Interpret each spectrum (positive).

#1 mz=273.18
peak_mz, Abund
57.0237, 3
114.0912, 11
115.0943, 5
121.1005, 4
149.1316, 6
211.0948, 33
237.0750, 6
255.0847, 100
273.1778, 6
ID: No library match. Formula: undetermined. Observed at 695 s.

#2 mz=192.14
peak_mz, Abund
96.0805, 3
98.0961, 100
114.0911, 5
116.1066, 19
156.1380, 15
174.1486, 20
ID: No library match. Formula: undetermined. Observed at 71 s.

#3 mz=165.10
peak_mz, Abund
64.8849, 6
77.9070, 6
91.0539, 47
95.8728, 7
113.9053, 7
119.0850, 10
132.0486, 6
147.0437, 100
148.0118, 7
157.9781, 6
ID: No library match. Formula: undetermined. Observed at 298 s.

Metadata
Acquired on: LTQ Orbitrap XL
Preparation in this study: LC-HRMS/MS on LTQ Orbitrap XL, positive electrospray ionization mode.
Study design: Non-target screening of polar organic contaminants in Swiss wastewater effluent using high resolution MS/MS.
This injection: method: positive mode, LTQ Orbitrap XL; material: wastewater effluent
Project: Characterising Swiss Wastewater with HR-MS/MS 2014
Tags: Wastewater effluent
